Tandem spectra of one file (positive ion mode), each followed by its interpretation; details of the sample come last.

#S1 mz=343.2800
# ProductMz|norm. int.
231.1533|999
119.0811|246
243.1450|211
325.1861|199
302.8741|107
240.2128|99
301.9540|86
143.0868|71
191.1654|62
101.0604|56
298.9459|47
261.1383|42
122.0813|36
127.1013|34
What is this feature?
Low-mass fragments fit 119.0811 C4H11N2O2+, 101.0604 C5H9O2+. Eluted at 0.5 min.

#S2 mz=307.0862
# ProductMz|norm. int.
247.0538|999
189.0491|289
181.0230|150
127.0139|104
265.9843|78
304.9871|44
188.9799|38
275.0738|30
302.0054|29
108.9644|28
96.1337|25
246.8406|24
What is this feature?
Tentative formulas, best first: C13H15N4O3S+ 0.47. Eluted at 4.0 min.

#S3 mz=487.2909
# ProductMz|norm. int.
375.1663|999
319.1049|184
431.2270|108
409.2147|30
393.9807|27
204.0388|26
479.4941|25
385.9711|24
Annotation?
Neutral losses: C4H8 to 431.2270. Tentative formulas, best first: C26H47O4S2+ 0.24. Eluted at 5.2 min.

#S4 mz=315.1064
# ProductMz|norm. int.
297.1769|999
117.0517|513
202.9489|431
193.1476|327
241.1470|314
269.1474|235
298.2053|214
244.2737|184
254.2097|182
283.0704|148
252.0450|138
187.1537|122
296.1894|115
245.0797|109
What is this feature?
No confident match or formula. Eluted at 5.6 min.

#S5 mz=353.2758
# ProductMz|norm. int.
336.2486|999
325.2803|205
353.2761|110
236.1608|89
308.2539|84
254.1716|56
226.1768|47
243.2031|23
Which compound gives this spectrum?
Neutral losses: NH3 to 336.2486, CO to 325.2803. Tentative formulas, best first: C15H37N4O5+ 0.09. Eluted at 7.5 min.

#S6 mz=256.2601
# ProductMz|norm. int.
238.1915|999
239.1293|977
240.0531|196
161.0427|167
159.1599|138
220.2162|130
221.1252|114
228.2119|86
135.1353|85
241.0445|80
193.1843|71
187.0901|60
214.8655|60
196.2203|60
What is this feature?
No confident match or formula. Eluted at 8.1 min.

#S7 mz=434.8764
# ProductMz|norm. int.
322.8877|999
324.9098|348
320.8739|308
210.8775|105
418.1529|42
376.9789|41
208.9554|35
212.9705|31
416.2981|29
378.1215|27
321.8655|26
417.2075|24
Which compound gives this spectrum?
Likely inorganic or metal-containing ion. This scan alone may not settle the call. Eluted at 8.3 min.

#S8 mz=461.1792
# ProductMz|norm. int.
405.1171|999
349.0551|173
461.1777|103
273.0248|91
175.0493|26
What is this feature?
Neutral losses: C4H8 to 405.1171. Tentative formulas, best first: C23H26N4NaO5+ 0.09. Eluted at 9.9 min.

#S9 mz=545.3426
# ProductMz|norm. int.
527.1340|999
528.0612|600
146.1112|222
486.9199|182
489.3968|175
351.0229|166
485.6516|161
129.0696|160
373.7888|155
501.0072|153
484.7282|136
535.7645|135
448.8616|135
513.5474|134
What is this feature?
Low-mass fragments fit 129.0696 C10H9+. Eluted at 12.0 min.

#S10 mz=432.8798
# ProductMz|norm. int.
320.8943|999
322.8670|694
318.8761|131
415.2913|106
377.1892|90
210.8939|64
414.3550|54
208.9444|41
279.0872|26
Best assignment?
Likely inorganic or metal-containing ion. This scan alone may not settle the call. Eluted at 17.2 min.

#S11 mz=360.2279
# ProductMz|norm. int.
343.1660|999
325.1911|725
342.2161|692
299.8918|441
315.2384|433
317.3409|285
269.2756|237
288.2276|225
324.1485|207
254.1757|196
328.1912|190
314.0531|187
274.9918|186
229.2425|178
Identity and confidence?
Neutral losses: H2O to 342.2161, H2O + NH3 to 325.1911. Eluted at 17.5 min.

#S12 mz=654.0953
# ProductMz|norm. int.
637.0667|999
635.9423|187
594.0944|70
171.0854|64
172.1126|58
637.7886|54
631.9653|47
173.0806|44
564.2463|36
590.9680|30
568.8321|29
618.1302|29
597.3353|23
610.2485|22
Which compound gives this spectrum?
Neutral losses: NH3 to 637.0667. Low-mass fragments fit 172.1126 C12H14N+. Eluted at 18.9 min.

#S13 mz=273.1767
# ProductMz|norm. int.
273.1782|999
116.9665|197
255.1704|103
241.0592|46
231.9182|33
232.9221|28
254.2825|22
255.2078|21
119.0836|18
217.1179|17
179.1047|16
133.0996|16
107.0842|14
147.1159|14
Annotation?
Not annotated. Eluted at 19.3 min.

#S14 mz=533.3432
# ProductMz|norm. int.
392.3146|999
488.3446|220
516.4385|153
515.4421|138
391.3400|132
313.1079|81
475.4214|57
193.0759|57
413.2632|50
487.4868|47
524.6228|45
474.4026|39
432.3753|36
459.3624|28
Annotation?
Tentative formulas, best first: C26H49N2O9+ 0.12. Eluted at 19.6 min.

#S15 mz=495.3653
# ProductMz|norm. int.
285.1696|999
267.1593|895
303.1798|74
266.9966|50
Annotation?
Tentative formulas, best first: C29H51O6+ 0.17; C27H52NaO6+ 0.10. Eluted at 20.0 min.

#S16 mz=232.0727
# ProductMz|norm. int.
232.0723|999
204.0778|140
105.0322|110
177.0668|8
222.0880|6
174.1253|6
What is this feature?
Neutral losses: CO to 204.0778. Tentative formulas, best first: C11H10N3O3+ 0.17. Eluted at 20.9 min.

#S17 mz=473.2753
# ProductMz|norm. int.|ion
417.2131|999|C20H33O9+ (loss of C4H8)
361.1510|597|C16H25O9+
305.0898|120|
473.2722|85|C24H41O9+ precursor
319.1045|48|
363.1674|44|
375.1664|22|
Identity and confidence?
Ion formula probably C24H41O9+. The call may need more than this one scan. Eluted at 29.4 min.

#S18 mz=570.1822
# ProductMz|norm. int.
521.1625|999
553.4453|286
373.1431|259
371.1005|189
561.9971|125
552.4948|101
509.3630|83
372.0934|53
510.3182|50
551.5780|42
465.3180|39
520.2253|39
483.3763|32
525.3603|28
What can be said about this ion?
Tentative formulas, best first: C25H32NO14+ 0.24. Eluted at 34.2 min.

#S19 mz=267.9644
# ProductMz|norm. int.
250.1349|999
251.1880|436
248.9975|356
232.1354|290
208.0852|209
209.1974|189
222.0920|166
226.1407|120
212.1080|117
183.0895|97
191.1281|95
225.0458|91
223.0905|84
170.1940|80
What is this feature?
Likely inorganic or metal-containing ion. This scan alone may not settle the call. Eluted at 34.8 min.

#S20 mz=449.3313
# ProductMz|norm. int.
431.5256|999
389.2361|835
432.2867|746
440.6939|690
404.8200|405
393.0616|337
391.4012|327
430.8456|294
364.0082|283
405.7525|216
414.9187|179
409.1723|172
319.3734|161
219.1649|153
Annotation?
Unassigned. Eluted at 35.8 min.

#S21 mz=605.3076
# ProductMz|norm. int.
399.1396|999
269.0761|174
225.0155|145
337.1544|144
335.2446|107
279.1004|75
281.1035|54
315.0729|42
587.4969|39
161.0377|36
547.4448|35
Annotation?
Tentative formulas, best first: C32H49N2O5S2+ 0.10. Eluted at 36.7 min.

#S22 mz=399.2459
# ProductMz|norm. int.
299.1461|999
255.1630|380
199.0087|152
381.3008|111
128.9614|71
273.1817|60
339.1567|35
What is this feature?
No annotation. Eluted at 37.3 min.

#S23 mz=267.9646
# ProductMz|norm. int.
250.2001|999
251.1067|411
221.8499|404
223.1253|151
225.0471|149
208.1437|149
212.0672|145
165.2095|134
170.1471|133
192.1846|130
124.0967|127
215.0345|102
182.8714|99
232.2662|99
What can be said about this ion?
Likely inorganic or metal-containing ion. This scan alone may not settle the call. Eluted at 37.4 min.

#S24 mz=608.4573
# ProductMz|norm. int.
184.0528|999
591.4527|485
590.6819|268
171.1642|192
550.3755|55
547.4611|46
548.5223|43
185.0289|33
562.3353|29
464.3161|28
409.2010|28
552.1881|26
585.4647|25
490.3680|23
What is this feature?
Tentative formulas, best first: C32H66NO7S+ 0.13. Eluted at 37.5 min.

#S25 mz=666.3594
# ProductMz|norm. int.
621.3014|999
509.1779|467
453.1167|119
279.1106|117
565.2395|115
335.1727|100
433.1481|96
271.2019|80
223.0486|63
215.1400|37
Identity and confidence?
Neutral losses: C2H7N to 621.3014. Tentative formulas, best first: C36H53NNaO9+ 0.10. Eluted at 37.7 min.

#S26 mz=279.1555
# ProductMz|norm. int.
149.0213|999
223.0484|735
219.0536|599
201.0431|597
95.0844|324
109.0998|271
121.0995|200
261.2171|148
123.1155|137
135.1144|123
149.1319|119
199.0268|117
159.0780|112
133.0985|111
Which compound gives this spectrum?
Neutral losses: C6H10O4 to 133.0985. Low-mass fragments fit 149.1319 C11H17+. Eluted at 40.1 min.

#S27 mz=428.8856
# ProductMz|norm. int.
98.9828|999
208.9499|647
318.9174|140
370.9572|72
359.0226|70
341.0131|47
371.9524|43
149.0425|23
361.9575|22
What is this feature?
Likely inorganic or metal-containing ion. Eluted at 42.7 min.

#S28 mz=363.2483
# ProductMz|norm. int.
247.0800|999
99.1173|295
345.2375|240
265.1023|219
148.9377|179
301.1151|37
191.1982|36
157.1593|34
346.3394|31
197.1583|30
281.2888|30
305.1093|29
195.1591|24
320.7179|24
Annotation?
Neutral losses: H2O to 345.2375. Low-mass fragments fit 99.1173 C7H15+. Eluted at 42.9 min.

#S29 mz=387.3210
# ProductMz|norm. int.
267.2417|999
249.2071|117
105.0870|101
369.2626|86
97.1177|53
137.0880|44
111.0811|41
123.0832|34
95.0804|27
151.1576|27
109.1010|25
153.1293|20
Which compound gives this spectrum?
Tentative formulas, best first: C21H43N2O4+ 0.52. If right, neutral C21H42N2O4, [M+H]+. Under C21H43N2O4+: fragments: 267.2417 C16H31N2O+, 249.2071 C13H29O4+, 111.0811 C7H11O+. Eluted at 44.7 min.

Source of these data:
Sample origin: Homo sapiens
Instrument: LTQ Orbitrap Velos
Preparation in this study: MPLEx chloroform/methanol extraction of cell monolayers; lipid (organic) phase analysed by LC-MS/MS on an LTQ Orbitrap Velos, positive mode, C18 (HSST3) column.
Strain: Calu-3
Extract: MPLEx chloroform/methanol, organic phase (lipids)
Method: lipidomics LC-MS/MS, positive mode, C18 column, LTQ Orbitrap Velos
Treatment: pandemic H1N1 influenza virus (Cal04)
Time: 48 h
Material: cultured lung cells, lipid extract
Title: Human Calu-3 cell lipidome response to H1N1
